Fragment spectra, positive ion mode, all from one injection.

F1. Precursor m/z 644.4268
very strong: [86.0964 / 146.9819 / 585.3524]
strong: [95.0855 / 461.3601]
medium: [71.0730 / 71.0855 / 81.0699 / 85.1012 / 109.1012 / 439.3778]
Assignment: Likely formula C32H64NO8P ([M+Na]+, ion C32H64NNaO8P+). This ion alone may not settle the call.
Annotated peaks: m/z 71.0855 C5H11+; m/z 81.0699 C6H9+; m/z 85.1012 C6H13+; m/z 86.0964 C5H12N+; m/z 95.0855 C7H11+; m/z 109.1012 C8H13+; m/z 146.9819 C2H5NaO4P+; m/z 439.3778 C27H51O4+; m/z 461.3601 C27H50NaO4+; m/z 585.3524 C29H55NaO8P+ loss of C3H9N

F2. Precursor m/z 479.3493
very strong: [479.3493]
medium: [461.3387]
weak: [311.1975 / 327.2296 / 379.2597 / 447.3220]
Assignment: Best ion formula, uncertain: C30H48NaO3+.
Annotated peaks: m/z 311.1975 C19H28NaO2+; m/z 327.2296 C20H32NaO2+; m/z 379.2597 C24H36NaO2+; m/z 447.3220 C29H44NaO2+ loss of CH4O; m/z 461.3387 C30H46NaO2+ loss of H2O; m/z 479.3493 C30H48NaO3+ (precursor)
Possible structures for C30H48O3 [M+Na]+ (probability): C=C1CCC(=C(C)C=O)C(CCCO)C1(C)CCC=C(C)CC(O)C=C(C)CCC=C(C)C (0.10); something else (0.90)

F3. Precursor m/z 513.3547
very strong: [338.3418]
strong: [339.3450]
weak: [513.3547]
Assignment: Ion formula C30H50NaO5+; adduct and structure open. This scan alone may not settle the call.

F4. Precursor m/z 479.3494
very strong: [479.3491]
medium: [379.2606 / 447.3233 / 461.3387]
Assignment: Best ion formula, uncertain: C30H48NaO3+.
Annotated peaks: m/z 379.2606 C24H36NaO2+; m/z 447.3233 C29H44NaO2+ loss of CH4O; m/z 461.3387 C30H46NaO2+ loss of H2O; m/z 479.3491 C30H48NaO3+ (precursor)

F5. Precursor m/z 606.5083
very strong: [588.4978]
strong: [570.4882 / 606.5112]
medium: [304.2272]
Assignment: Best ion formula, uncertain: C37H68NO5+.
Annotated peaks: m/z 304.2272 C19H30NO2+; m/z 570.4882 C37H64NO3+ loss of 2 H2O; m/z 588.4978 C37H66NO4+ loss of H2O; m/z 606.5112 C37H68NO5+ (precursor)

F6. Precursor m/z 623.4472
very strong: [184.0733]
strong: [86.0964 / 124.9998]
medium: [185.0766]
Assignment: Ion formula C32H65NO8P+; adduct and structure open. The selected precursor is its M+1 isotope peak.

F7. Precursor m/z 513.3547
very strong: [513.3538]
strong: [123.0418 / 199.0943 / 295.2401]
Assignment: Likely formula C30H50O5 ([M+Na]+, ion C30H50NaO5+).
Annotated peaks: m/z 123.0418 C5H8NaO2+; m/z 199.0943 C8H16NaO4+; m/z 513.3538 C30H50NaO5+ (precursor)

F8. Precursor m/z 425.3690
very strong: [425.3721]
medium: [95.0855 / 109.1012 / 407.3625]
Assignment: Best ion formula, uncertain: C30H47O+. The selected precursor is its M+2 isotope peak.

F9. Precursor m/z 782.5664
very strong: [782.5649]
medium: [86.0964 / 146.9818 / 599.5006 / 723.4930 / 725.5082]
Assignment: Likely the lipid PC 34:1 (C42H82NO8P, [M+Na]+).
Annotated peaks: m/z 86.0964 C5H12N+; m/z 146.9818 C2H5NaO4P+; m/z 599.5006 C37H68NaO4+; m/z 723.4930 C39H73NaO8P+ loss of C3H9N; m/z 725.5082 C39H75NaO8P+ loss of C3H7N; m/z 782.5649 C42H82NNaO8P+ (precursor)

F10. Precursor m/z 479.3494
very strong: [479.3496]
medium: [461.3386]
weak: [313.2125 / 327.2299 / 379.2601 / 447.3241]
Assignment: Best ion formula, uncertain: C30H48NaO3+.
Annotated peaks: m/z 327.2299 C20H32NaO2+; m/z 379.2601 C24H36NaO2+; m/z 447.3241 C29H44NaO2+ loss of CH4O; m/z 461.3386 C30H46NaO2+ loss of H2O; m/z 479.3496 C30H48NaO3+ (precursor)
Possible structures for C30H48O3 [M+Na]+ (probability): C=C1CCC(=C(C)C=O)C(CCCO)C1(C)CCC=C(C)CC(O)C=C(C)CCC=C(C)C (0.10); something else (0.90)

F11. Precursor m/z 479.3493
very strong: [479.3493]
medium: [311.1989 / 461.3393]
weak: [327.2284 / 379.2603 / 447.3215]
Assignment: Best ion formula, uncertain: C30H48NaO3+.
Annotated peaks: m/z 311.1989 C19H28NaO2+; m/z 379.2603 C24H36NaO2+; m/z 461.3393 C30H46NaO2+ loss of H2O; m/z 479.3493 C30H48NaO3+ (precursor)
Possible structures for C30H48O3 [M+Na]+ (probability): C=C1CCC(=C(C)C=O)C(CCCO)C1(C)CCC=C(C)CC(O)C=C(C)CCC=C(C)C (0.10); something else (0.90)

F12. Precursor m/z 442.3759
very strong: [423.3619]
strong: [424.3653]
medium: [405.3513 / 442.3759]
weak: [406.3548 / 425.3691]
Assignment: Ion formula C30H49O2+; adduct and structure open. The selected precursor is its M+1 isotope peak.

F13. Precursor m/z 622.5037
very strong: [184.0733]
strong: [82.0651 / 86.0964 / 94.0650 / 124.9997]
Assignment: Low-mass fragments fit 94.0650 C6H8N+, 86.0964 C5H12N+, 82.0651 C5H8N+. No confident formula. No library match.

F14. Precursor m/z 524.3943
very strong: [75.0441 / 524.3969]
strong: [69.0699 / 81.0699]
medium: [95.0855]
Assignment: Best ion formula, uncertain: C30H54NO6+. This scan alone may not settle the call.
Annotated peaks: m/z 69.0699 C5H9+; m/z 75.0441 C3H7O2+; m/z 81.0699 C6H9+; m/z 95.0855 C7H11+; m/z 524.3969 C30H54NO6+ (precursor)

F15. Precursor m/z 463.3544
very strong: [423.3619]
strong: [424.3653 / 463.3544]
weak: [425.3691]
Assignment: Best ion formula, uncertain: C30H48NaO2+.
Annotated peaks: m/z 423.3619 C30H47O+ loss of HNaO; m/z 463.3544 C30H48NaO2+ (precursor)

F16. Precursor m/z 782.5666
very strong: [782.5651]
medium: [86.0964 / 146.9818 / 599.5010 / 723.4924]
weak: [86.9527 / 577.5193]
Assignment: Best ion formula, uncertain: C42H82NNaO8P+. Class: Glycerophospholipids.
Annotated peaks: m/z 86.0964 C5H12N+; m/z 146.9818 C2H5NaO4P+; m/z 577.5193 C37H69O4+; m/z 599.5010 C37H68NaO4+; m/z 723.4924 C39H73NaO8P+ loss of C3H9N; m/z 782.5651 C42H82NNaO8P+ (precursor)

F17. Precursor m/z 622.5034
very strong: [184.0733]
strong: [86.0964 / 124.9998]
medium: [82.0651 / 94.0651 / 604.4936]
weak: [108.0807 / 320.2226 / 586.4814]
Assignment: Low-mass fragments fit 94.0651 C6H8N+, 86.0964 C5H12N+, 82.0651 C5H8N+. No confident formula. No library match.

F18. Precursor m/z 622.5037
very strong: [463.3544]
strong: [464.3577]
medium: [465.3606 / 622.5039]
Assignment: Best ion formula, uncertain: C37H68NO6+. This ion alone may not settle the call. Some main peaks are unassigned, so the spectrum may be mixed.

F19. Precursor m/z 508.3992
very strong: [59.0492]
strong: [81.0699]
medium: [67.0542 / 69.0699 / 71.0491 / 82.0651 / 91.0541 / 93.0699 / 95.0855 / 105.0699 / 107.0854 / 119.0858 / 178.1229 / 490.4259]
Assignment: Likely formula C30H50O5 ([M+NH4]+, ion C30H54NO5+). This ion alone may not settle the call.
Annotated peaks: m/z 59.0492 C3H7O+; m/z 67.0542 C5H7+; m/z 69.0699 C5H9+; m/z 71.0491 C4H7O+; m/z 81.0699 C6H9+; m/z 91.0541 C7H7+; m/z 93.0699 C7H9+; m/z 95.0855 C7H11+; m/z 105.0699 C8H9+; m/z 107.0854 C8H11+; m/z 119.0858 C9H11+; m/z 178.1229 C11H16NO+

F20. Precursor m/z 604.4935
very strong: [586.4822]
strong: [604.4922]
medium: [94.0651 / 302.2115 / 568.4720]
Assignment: Likely formula C37H65NO5 ([M+H]+, ion C37H66NO5+).
Annotated peaks: m/z 94.0651 C6H8N+; m/z 302.2115 C19H28NO2+; m/z 568.4720 C37H62NO3+ loss of 2 H2O; m/z 586.4822 C37H64NO4+ loss of H2O; m/z 604.4922 C37H66NO5+ (precursor)

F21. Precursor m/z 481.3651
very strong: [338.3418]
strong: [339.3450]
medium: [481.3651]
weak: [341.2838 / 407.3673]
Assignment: Ion formula C30H50NaO3+; adduct and structure open. This ion alone may not settle the call. Some main peaks are unassigned, so the spectrum may be mixed.

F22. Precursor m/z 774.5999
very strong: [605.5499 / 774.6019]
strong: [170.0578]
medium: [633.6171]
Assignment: Tentatively CCCCCCC=CCCCCCCCCCCCC(=O)OC(COC(=O)CCCCCCCCCCCCCCC)COP(=O)(O)OCCN(C)C or a related isomer (C43H84NO8P, [M+H]+).
Annotated peaks: m/z 170.0578 C4H13NO4P+; m/z 605.5499 C39H73O4+; m/z 633.6171 C42H81O3+; m/z 774.6019 C43H85NO8P+ (precursor)

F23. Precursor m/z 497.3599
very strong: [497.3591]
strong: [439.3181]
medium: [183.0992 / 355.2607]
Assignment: Best ion formula, uncertain: C30H50NaO4+. This ion alone may not settle the call.
Annotated peaks: m/z 183.0992 C8H16NaO3+; m/z 355.2607 C22H36NaO2+; m/z 439.3181 C27H44NaO3+ loss of C3H6O; m/z 497.3591 C30H50NaO4+ (precursor)

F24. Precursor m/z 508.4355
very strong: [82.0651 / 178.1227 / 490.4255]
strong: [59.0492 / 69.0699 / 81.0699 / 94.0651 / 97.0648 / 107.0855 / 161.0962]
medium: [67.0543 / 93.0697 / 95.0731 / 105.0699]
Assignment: Best ion formula, uncertain: C31H58NO4+. This spectrum alone may not be enough to confirm it.
Annotated peaks: m/z 59.0492 C3H7O+; m/z 67.0543 C5H7+; m/z 69.0699 C5H9+; m/z 81.0699 C6H9+; m/z 93.0697 C7H9+; m/z 97.0648 C6H9O+; m/z 105.0699 C8H9+; m/z 107.0855 C8H11+; m/z 161.0962 C11H13O+; m/z 178.1227 C11H16NO+; m/z 490.4255 C31H56NO3+ loss of H2O

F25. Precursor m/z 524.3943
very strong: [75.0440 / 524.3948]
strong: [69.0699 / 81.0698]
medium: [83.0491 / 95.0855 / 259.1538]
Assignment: Best ion formula, uncertain: C30H54NO6+. This scan alone may not settle the call.
Annotated peaks: m/z 69.0699 C5H9+; m/z 75.0440 C3H7O2+; m/z 81.0698 C6H9+; m/z 83.0491 C5H7O+; m/z 95.0855 C7H11+; m/z 259.1538 C13H23O5+; m/z 524.3948 C30H54NO6+ (precursor)

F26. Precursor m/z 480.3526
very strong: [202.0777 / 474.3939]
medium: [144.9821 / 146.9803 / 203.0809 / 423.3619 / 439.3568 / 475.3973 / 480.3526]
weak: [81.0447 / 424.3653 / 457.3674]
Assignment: Best ion formula, uncertain: C30H48NaO3+. The selected precursor is its M+1 isotope peak.

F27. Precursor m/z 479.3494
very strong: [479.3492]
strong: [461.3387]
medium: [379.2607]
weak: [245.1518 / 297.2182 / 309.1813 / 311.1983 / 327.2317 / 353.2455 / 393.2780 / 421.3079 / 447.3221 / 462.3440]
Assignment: Best ion formula, uncertain: C30H48NaO3+.
Annotated peaks: m/z 245.1518 C14H22NaO2+; m/z 297.2182 C19H30NaO+; m/z 311.1983 C19H28NaO2+; m/z 327.2317 C22H31O2+; m/z 353.2455 C22H34NaO2+; m/z 379.2607 C24H36NaO2+; m/z 421.3079 C27H42NaO2+ loss of C3H6O; m/z 447.3221 C29H44NaO2+ loss of CH4O; m/z 461.3387 C30H46NaO2+ loss of H2O; m/z 479.3492 C30H48NaO3+ (precursor)
Possible structures for C30H48O3 [M+Na]+ (probability): C=C1CCC(=C(C)C=O)C(CCCO)C1(C)CCC=C(C)CC(O)C=C(C)CCC=C(C)C (0.10); something else (0.90)

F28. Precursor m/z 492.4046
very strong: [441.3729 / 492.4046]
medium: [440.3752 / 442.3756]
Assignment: Ion formula C30H54NO4+; adduct and structure open. This scan alone may not settle the call.

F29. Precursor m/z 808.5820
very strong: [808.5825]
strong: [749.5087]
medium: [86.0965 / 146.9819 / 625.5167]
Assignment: Likely the lipid PC 36:2 (C44H84NO8P, [M+Na]+).
Annotated peaks: m/z 86.0965 C5H12N+; m/z 146.9819 C2H5NaO4P+; m/z 749.5087 C41H75NaO8P+ loss of C3H9N; m/z 808.5825 C44H84NNaO8P+ (precursor)
